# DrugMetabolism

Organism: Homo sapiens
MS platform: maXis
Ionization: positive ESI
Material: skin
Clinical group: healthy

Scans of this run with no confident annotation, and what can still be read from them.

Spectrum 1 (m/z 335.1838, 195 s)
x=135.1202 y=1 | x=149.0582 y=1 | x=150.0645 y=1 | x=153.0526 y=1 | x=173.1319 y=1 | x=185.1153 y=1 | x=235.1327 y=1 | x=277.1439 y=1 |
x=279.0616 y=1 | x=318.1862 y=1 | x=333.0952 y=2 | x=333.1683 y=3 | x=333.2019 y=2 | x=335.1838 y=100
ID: Tentative composition C17H28NaO5+. This ion alone may not settle the call.

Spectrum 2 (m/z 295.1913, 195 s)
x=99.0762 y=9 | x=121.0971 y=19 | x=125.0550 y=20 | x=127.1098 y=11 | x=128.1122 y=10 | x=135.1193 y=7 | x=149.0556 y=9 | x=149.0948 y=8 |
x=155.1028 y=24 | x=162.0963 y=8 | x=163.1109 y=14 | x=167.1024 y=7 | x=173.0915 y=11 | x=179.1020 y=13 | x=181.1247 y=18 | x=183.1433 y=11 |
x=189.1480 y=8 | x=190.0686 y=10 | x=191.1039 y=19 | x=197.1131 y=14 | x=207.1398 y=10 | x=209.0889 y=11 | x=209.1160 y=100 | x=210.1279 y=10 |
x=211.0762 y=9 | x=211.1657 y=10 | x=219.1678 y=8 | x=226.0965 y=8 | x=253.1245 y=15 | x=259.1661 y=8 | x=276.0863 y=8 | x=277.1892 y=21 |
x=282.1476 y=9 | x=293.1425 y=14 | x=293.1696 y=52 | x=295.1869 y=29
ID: Composition C17H27O4+; not identified further. A better scan would help confirm this. Much of the strong signal is not assigned to this ion.

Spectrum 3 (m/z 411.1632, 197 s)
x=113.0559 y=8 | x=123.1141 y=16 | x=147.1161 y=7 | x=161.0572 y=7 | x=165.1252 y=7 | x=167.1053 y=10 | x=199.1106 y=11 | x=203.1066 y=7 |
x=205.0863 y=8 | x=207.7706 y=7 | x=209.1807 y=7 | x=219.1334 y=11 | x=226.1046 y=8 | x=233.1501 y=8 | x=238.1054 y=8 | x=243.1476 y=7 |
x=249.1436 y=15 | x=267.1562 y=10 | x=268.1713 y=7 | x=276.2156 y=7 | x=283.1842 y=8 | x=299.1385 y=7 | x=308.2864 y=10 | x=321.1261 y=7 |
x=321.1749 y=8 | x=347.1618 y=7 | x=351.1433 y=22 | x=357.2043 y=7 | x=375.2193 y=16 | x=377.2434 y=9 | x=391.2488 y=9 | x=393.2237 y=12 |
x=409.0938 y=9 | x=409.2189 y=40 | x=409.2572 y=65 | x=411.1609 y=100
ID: Tentative composition C18H28NaO9+. A better scan would help confirm this.

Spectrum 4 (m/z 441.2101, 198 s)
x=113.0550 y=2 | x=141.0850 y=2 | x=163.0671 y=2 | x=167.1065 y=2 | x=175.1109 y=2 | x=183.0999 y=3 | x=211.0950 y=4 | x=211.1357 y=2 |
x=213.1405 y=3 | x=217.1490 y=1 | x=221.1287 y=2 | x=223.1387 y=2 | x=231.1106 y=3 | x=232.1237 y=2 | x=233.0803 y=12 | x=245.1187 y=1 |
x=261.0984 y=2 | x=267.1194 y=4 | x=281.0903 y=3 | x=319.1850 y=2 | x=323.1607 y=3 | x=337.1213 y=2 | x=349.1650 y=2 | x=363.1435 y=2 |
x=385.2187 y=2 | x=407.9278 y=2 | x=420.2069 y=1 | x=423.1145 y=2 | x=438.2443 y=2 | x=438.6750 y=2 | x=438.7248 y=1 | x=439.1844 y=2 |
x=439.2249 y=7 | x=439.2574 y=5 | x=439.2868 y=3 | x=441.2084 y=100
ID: Tentative composition C20H34NaO9+. A better scan would help confirm this.

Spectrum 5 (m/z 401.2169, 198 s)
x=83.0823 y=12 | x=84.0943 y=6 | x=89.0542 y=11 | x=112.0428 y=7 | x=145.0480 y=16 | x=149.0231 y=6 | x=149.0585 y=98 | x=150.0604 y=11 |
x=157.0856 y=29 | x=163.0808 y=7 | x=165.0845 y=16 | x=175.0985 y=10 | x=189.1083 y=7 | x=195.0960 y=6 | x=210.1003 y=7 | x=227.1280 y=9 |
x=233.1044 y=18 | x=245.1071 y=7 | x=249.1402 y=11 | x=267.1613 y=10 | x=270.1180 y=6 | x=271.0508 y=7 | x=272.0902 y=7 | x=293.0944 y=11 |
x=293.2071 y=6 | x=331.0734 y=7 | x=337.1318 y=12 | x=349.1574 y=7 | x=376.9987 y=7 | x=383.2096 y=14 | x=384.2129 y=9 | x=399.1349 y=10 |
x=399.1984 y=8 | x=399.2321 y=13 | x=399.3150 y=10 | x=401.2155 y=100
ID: Tentative composition C20H33O8+. This ion alone may not settle the call.

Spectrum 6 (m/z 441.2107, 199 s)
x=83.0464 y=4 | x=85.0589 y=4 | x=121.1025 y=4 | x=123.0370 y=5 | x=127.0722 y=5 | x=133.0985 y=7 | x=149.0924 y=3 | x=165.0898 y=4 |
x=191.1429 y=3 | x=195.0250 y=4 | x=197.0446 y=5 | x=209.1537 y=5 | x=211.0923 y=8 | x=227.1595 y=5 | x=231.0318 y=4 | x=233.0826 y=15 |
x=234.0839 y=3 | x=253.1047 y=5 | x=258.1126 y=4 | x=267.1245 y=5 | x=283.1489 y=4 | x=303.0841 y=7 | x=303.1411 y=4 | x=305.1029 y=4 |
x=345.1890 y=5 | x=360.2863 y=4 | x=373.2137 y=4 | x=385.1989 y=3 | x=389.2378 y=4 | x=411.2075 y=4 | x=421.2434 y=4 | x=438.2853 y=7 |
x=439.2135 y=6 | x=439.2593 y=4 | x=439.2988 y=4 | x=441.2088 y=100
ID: Tentative composition C20H34NaO9+. A better scan would help confirm this.

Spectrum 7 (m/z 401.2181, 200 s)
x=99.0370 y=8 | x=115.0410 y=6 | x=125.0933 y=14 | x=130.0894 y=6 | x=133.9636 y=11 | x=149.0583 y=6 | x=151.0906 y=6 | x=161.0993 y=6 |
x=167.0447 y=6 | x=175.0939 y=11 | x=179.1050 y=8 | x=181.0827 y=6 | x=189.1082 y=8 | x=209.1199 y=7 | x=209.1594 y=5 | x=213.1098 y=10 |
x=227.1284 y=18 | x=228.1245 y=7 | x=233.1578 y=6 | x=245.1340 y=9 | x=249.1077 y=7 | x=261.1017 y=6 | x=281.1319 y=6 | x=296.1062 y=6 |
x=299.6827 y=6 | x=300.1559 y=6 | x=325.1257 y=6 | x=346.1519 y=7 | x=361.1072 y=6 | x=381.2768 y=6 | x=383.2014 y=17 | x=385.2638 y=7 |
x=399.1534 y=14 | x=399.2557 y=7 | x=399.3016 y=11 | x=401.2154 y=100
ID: Tentative composition C20H33O8+. This ion alone may not settle the call.

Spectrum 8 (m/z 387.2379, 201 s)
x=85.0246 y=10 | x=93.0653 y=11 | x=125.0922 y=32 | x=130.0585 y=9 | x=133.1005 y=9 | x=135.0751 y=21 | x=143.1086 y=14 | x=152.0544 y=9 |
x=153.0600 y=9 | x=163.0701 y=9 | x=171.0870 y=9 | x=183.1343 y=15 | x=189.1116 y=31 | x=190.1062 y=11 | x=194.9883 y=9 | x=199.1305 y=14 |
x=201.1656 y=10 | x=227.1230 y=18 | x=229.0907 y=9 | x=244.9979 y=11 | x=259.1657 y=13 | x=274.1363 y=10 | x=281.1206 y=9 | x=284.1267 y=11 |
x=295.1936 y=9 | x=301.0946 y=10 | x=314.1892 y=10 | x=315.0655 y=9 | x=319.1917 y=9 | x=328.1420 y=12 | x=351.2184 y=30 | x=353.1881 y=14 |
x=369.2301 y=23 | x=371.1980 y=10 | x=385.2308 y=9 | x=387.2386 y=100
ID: Composition C20H35O7+; not identified further. This ion alone may not settle the call.

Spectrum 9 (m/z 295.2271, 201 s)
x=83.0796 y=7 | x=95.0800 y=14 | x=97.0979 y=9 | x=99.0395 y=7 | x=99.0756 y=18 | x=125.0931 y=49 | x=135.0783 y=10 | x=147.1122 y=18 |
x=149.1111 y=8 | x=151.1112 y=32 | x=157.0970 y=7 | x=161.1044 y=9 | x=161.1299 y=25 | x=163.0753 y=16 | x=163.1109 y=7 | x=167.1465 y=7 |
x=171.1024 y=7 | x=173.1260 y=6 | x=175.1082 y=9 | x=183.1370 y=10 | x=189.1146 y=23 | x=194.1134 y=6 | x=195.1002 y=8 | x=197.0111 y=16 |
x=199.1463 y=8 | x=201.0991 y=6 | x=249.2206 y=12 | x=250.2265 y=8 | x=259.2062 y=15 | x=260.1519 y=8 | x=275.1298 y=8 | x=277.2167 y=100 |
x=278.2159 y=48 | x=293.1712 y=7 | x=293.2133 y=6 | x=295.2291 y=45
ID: Composition C18H31O3+; not identified further. Much of the strong signal is not assigned to this ion.

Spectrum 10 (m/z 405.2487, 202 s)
x=97.0998 y=4 <C7H13+> | x=125.0936 y=16 | x=143.1046 y=2 | x=149.0946 y=2 | x=171.0990 y=7 <C9H15O3+> | x=189.1111 y=24 <C9H17O4+> | x=217.1428 y=22 <C11H21O4+> | x=227.1282 y=22 <C12H19O4+> |
x=245.1397 y=31 <C12H21O5+> | x=246.1423 y=4 | x=369.2265 y=24 <C20H33O6+ (loss of 2 H2O)> | x=370.2326 y=4 | x=387.2375 y=100 <C20H35O7+ (loss of H2O)> | x=388.2408 y=14
ID: Tentative composition C20H37O8+.

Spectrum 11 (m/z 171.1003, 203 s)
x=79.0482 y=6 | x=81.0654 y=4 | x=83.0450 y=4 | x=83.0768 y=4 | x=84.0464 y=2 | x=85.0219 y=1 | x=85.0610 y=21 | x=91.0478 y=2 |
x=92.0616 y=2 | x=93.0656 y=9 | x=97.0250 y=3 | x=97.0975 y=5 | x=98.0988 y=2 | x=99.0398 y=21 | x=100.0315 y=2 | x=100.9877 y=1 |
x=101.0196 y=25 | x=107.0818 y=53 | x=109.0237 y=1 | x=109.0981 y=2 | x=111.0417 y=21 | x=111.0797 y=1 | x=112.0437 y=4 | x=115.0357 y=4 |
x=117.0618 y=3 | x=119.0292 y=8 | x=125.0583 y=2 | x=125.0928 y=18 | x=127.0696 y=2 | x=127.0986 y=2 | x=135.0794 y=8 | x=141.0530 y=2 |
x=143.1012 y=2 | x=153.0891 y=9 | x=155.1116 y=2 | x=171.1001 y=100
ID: Composition C9H15O3+; not identified further. A better scan would help confirm this. Much of the strong signal is not assigned to this ion.

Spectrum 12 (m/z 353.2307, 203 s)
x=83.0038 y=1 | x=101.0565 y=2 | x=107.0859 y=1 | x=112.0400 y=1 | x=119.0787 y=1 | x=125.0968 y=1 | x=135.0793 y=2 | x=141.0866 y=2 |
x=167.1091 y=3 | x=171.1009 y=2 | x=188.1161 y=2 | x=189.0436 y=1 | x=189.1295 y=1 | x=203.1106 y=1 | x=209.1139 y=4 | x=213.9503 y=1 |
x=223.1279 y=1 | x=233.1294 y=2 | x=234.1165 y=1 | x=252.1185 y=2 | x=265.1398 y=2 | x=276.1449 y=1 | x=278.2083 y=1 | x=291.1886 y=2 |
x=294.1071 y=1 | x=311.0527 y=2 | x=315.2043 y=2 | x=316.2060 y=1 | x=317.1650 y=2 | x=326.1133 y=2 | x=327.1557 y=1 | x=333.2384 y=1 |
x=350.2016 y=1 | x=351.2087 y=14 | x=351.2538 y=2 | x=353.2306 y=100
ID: Low-mass fragments fit 125.0968 C8H13O+, 112.0400 C5H6NO2+, 107.0859 C8H11+.

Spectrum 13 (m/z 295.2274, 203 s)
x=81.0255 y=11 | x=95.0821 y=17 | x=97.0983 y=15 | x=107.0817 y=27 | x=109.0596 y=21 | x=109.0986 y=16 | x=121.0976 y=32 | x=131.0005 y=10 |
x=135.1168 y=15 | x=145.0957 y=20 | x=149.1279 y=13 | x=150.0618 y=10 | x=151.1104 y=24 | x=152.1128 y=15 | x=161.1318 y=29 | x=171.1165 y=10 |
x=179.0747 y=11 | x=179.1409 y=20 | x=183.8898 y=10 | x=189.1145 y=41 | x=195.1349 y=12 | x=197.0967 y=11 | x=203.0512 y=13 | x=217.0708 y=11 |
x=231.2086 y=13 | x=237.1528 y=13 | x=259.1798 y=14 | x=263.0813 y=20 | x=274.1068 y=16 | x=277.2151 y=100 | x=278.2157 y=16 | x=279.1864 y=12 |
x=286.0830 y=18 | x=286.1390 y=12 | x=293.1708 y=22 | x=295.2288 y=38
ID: Tentative composition C18H31O3+. Much of the strong signal is not assigned to this ion.

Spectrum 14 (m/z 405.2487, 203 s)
x=97.0961 y=3 | x=103.1152 y=3 | x=121.0617 y=3 | x=125.0939 y=10 <C8H13O+> | x=143.1039 y=4 | x=153.0876 y=7 | x=171.0971 y=9 | x=172.1043 y=3 |
x=189.1103 y=21 <C9H17O4+> | x=190.1131 y=3 | x=200.1684 y=2 | x=217.1422 y=34 <C11H21O4+> | x=226.0831 y=3 | x=227.1281 y=24 <C12H19O4+> | x=229.1338 y=4 | x=241.1563 y=3 |
x=245.1352 y=28 <C12H21O5+> | x=249.1534 y=3 | x=267.1602 y=3 | x=288.1214 y=3 | x=289.1439 y=3 | x=293.2092 y=4 <C18H29O3+> | x=295.1902 y=3 | x=304.1598 y=3 |
x=307.1342 y=3 | x=333.0655 y=3 | x=336.2243 y=3 | x=369.2239 y=28 <C20H33O6+ (loss of 2 H2O)> | x=387.1732 y=3 | x=387.2368 y=100 <C20H35O7+ (loss of H2O)> | x=388.2466 y=12 | x=389.1904 y=3 |
x=389.2429 y=5 | x=403.1691 y=8 | x=403.2075 y=9 | x=403.2484 y=4
ID: Tentative composition C20H37O8+.

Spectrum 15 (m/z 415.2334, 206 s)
x=95.0450 y=1 | x=97.0961 y=4 | x=117.0671 y=2 | x=125.0925 y=12 | x=131.0835 y=1 <C10H11+> | x=143.1033 y=3 | x=151.1119 y=1 <C10H15O+> | x=153.0884 y=2 |
x=155.1018 y=1 | x=162.0991 y=1 | x=171.1012 y=7 <C9H15O3+> | x=175.1120 y=9 <C12H15O+> | x=176.1395 y=1 | x=189.1114 y=20 <C9H17O4+> | x=190.1158 y=3 | x=207.1034 y=1 |
x=227.1263 y=12 <C12H19O4+> | x=228.1260 y=2 | x=235.1420 y=1 | x=245.1530 y=2 | x=258.1030 y=3 | x=259.1554 y=1 <C13H23O5+> | x=261.1099 y=1 | x=296.0954 y=8 |
x=297.1049 y=2 | x=297.1418 y=2 | x=328.1325 y=1 | x=371.2077 y=1 <C19H31O7+ (loss of C2H4O)> | x=379.2073 y=2 <C21H31O6+ (loss of 2 H2O)> | x=395.2347 y=1 | x=397.2232 y=7 <C21H33O7+ (loss of H2O)> | x=397.2585 y=2 |
x=399.2424 y=1 | x=413.2104 y=1 | x=413.2772 y=2 | x=415.2335 y=100 <C21H35O8+ precursor>
ID: Tentative composition C21H35O8+.

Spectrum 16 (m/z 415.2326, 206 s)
x=83.0445 y=5 | x=89.0551 y=7 | x=105.0308 y=4 | x=109.0622 y=5 | x=115.0362 y=6 | x=117.0649 y=6 | x=123.0416 y=6 | x=125.0934 y=11 |
x=126.1009 y=4 | x=149.0596 y=76 <C9H9O2+> | x=149.1429 y=6 | x=150.0662 y=5 | x=151.0554 y=7 | x=151.0811 y=5 | x=157.0937 y=4 | x=175.1107 y=15 <C12H15O+> |
x=189.1102 y=19 <C9H17O4+> | x=193.0884 y=17 | x=197.0784 y=5 <C10H13O4+> | x=203.0851 y=10 <C16H11+> | x=204.0914 y=10 | x=227.1297 y=13 | x=228.1355 y=7 | x=247.1147 y=12 <C11H19O6+> |
x=261.1155 y=5 | x=285.1649 y=5 | x=296.0914 y=4 | x=299.6750 y=5 | x=308.1255 y=5 | x=311.0772 y=5 | x=340.1570 y=5 | x=377.2243 y=5 |
x=397.2289 y=5 | x=413.1560 y=5 | x=413.2057 y=6 | x=415.2325 y=100 <C21H35O8+ precursor>
ID: Composition C21H35O8+; not identified further. A better scan would help confirm this.
